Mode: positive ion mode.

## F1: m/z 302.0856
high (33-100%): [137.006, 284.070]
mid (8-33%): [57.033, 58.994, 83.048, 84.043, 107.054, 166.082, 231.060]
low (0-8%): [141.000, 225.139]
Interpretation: Candidate ion formulas, none certain: C16H16NO3S+ (89% of fragment height). The first would be C16H15NO3S as [M+H]+. If C16H16NO3S+: assigned ions: 284.070 C16H14NO2S+, 137.006 C7H5OS+, 84.043 C4H6NO+, 83.048 C5H7O+, 58.994 C2H3S+, 57.033 C3H5O+. tR 21.1 min.

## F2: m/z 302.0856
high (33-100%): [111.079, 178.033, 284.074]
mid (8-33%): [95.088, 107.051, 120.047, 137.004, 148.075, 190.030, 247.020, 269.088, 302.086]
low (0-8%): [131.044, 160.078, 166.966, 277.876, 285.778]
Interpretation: Precursor loses H2O to 284.074. Candidate ion formulas, none certain: C16H16NO3S+ (81% of fragment height). The first would be C16H15NO3S as [M+H]+. If C16H16NO3S+: fragments: 284.074 C16H14NO2S+, 178.033 C9H8NOS+, 148.075 C9H10NO+, 137.004 C7H5OS+, 120.047 C4H10NOS+, 111.079 C7H11O+. tR 21.2 min.

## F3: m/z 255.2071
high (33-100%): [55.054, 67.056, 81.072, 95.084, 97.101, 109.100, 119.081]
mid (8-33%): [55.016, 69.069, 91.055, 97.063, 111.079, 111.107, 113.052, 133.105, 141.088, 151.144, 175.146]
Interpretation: Tentative composition C14H27N2O2+. tR 21.5 min.
Fragment ions: m/z 175.146 C13H19+ (CH8N2O2 lost); m/z 119.081 C4H11N2O2+; m/z 111.079 C7H11O+; m/z 109.100 C8H13+; m/z 97.101 C7H13+; m/z 97.063 C6H9O+; m/z 95.084 C7H11+; m/z 91.055 C7H7+; m/z 69.069 C5H9+; m/z 67.056 C5H7+; m/z 55.054 C4H7+; m/z 55.016 C3H3O+

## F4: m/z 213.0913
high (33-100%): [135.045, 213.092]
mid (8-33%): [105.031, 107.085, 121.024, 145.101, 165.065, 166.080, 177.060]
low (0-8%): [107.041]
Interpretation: C14H13O2+; most likely C14H12O2 as [M+H]+. No structure assigned. tR 21.5 min.
Structure candidates for C14H12O2 [M+H]+, most likely first: (2-hydroxy-5-methylphenyl)-phenylmethanone, Cc1ccc(O)c(C(=O)c2ccccc2)c1: 0.26; 4-Methoxybenzophenone, COc1ccc(C(=O)c2ccccc2)cc1: 0.08; other: 0.66
Fragment ions: m/z 213.092 precursor; m/z 135.045 C8H7O2+ (C6H6 lost)

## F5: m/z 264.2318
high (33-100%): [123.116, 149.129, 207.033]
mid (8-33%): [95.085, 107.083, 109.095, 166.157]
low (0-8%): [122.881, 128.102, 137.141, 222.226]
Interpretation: Tentative composition C17H30NO+. This scan alone may not settle the call. tR 21.6 min.
Fragment ions: m/z 166.157 C11H20N+ (C6H10O lost); m/z 123.116 C9H15+; m/z 95.085 C7H11+

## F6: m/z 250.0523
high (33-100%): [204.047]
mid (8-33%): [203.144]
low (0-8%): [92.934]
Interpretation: Tentatively Zoliprofen, CC(C(=O)O)c1ccc(Oc2nccs2)cc1 (C12H11NO3S, [M+H]+). tR 21.6 min.
Fragment ions: m/z 204.047 C11H10NOS+ (CH2O2 lost)

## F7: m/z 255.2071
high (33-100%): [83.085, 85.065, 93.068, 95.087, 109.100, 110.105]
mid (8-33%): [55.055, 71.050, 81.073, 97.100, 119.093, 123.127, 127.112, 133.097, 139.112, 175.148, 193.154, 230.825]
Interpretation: Tentative composition C14H27N2O2+. tR 21.7 min.
Fragment ions: m/z 175.148 C13H19+ (CH8N2O2 lost); m/z 139.112 C9H15O+; m/z 133.097 C5H13N2O2+; m/z 127.112 C8H15O+; m/z 109.100 C8H13+; m/z 97.100 C7H13+; m/z 95.087 C7H11+; m/z 93.068 C7H9+; m/z 85.065 C5H9O+; m/z 83.085 C6H11+; m/z 71.050 C4H7O+; m/z 55.055 C4H7+

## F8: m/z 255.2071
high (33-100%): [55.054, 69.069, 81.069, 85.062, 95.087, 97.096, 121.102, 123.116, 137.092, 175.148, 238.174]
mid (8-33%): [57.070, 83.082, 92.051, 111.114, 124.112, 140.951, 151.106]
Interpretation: Tentative composition C14H27N2O2+. tR 21.7 min.
Fragment ions: m/z 175.148 C13H19+ (CH8N2O2 lost); m/z 124.112 C8H14N+; m/z 123.116 C9H15+; m/z 121.102 C9H13+; m/z 95.087 C7H11+; m/z 81.069 C6H9+; m/z 69.069 C5H9+; m/z 57.070 C4H9+; m/z 55.054 C4H7+

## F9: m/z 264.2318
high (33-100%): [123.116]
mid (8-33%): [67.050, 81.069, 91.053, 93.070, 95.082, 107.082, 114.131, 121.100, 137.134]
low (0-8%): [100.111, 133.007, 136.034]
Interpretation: Tentative composition C17H30NO+. tR 21.7 min.
Fragment ions: m/z 137.134 C10H17+; m/z 123.116 C9H15+; m/z 121.100 C9H13+; m/z 100.111 C6H14N+; m/z 93.070 C7H9+; m/z 91.053 C7H7+; m/z 81.069 C6H9+

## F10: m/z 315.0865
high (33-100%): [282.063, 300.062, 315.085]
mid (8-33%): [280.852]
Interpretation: Tentative composition C17H15O6+. tR 21.7 min.

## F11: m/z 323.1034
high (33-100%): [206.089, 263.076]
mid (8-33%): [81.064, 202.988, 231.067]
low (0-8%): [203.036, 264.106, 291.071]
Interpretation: Tentative composition C18H15N2O4+. This scan alone may not settle the call. Much of the strong signal is not assigned to this ion. tR 21.8 min.

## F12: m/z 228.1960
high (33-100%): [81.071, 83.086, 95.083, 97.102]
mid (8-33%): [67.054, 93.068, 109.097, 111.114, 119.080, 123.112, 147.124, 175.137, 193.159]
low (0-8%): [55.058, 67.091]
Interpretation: Ion formula C13H26NO2+; adduct and structure open. tR 21.9 min.
Fragment ions: m/z 193.159 C13H21O+ (H2O + NH3 lost); m/z 97.102 C7H13+; m/z 93.068 C7H9+; m/z 83.086 C6H11+; m/z 81.071 C6H9+; m/z 67.054 C5H7+

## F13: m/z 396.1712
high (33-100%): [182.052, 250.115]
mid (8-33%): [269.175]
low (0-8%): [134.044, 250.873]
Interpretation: Tentative composition C17H26N5O4S+. This scan alone may not settle the call. tR 21.9 min.
Fragment ions: m/z 250.115 C12H16N3O3+

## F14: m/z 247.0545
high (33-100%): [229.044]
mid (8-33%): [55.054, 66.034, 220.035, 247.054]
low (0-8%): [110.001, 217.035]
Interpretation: Precursor loses H2O to 229.044. Small ions: 55.054 C4H7+. Candidate ion formulas, none certain: C8H11N2O7+ (100% of fragment height). tR 21.9 min.

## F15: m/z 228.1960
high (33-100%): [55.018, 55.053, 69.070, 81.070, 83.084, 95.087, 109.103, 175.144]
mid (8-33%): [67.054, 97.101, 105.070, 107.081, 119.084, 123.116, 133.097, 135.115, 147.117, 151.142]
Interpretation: Ion formula C13H26NO2+; adduct and structure open. This scan alone may not settle the call. tR 22.3 min.
Fragment ions: m/z 147.117 C11H15+ (C2H11NO2 lost); m/z 123.116 C9H15+; m/z 119.084 C9H11+; m/z 109.103 C8H13+; m/z 105.070 C8H9+; m/z 97.101 C7H13+; m/z 95.087 C7H11+; m/z 83.084 C6H11+; m/z 81.070 C6H9+; m/z 69.070 C5H9+; m/z 67.054 C5H7+; m/z 55.053 C4H7+; m/z 55.018 C3H3O+

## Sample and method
Organism or sample type: Streptomyces sp.
MS platform: 6530A Q-TOF LC/MS
Latitude and longitude as deposited: 18.06 N, 89.48 W
Project: Mexican Actinobacterial Isolates
Keywords: Streptomyces, Nocardia, Natural products
MassIVE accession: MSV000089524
